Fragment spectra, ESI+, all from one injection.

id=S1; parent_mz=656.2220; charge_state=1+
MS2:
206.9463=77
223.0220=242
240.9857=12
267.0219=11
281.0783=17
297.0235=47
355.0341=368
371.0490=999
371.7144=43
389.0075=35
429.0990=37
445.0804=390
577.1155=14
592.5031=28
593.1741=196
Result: Reads as siloxane background ion. This scan alone may not settle the call. Confidence 0.93. Elutes at 1592 s.

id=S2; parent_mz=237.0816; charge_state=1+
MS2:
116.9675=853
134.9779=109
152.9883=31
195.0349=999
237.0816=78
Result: Likely calcium adduct ion: CaC8H21O3S+. Confidence 0.93. Elutes at 1589 s.

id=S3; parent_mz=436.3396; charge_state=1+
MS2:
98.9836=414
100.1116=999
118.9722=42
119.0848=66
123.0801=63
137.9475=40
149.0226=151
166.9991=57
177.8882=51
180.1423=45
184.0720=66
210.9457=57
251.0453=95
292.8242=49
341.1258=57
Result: Small ions: 123.0801 C8H11O+, 119.0848 C9H11+, 100.1116 C6H14N+. No confident formula. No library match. Elutes at 1585 s.

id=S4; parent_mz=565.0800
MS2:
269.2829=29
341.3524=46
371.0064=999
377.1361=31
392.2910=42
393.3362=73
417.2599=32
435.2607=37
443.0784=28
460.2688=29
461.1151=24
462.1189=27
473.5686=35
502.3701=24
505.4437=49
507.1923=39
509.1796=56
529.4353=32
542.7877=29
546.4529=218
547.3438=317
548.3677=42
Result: Best ion formula, uncertain: C16H27N2O16P2+. This scan alone may not settle the call. Confidence 0.78. Elutes at 1577 s.
Structure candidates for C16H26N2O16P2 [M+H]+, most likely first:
- 0.28 dTDP-D-glucose, Cc1cn(C2CC(O)C(COP(=O)(O)OP(=O)(O)OC3OC(CO)C(O)C(O)C3O)O2)c(=O)[nH]c1=O
- 0.03 TDP-rhamnose, Cc1cn(C2OC(COP(=O)(O)OP(=O)(O)OC3OC(C)C(O)C(O)C3O)C(O)C2O)c(=O)[nH]c1=O
- 0.69 something else

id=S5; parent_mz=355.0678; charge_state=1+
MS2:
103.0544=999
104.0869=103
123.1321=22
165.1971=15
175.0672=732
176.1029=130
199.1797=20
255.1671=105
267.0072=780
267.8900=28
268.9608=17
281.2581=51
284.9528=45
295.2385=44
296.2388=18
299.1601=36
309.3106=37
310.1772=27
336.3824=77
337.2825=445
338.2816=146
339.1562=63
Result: Reads as siloxane background ion. This scan alone may not settle the call. Confidence 0.93. Elutes at 1606 s.

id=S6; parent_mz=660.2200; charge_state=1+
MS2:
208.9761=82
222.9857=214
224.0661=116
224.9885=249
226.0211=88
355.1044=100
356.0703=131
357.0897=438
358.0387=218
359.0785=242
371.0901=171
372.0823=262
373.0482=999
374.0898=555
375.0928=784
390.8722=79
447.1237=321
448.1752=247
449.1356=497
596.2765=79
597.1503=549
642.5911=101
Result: Formula candidates: C39H34NO9+ (91% of fragment height). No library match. Elutes at 1602 s.

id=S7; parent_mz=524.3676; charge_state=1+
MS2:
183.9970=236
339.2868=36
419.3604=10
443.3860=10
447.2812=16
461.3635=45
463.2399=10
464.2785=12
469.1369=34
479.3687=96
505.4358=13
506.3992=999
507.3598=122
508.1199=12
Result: Best ion formula, uncertain: C26H55NO7P+. Some main peaks are unassigned, so the spectrum may be mixed. Elutes at 1593 s.

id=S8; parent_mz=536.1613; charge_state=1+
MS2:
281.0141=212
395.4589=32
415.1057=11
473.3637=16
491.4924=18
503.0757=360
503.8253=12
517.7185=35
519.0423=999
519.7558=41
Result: Reads as siloxane background ion. This scan alone may not settle the call. Confidence 0.93. Elutes at 1627 s.

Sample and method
Source: Mus musculus
Mass spectrometer: LTQ Orbitrap Velos
Run details: time: 7 days; material: lung; method: lipidomics LC-MS/MS positive mode, LTQ Orbitrap Velos
Title: Mouse lung lipidome response to a wild type infectious clone of H7N9 Influenza virus and mutants
Tags: omics, lipidomics, H7N9
Accession: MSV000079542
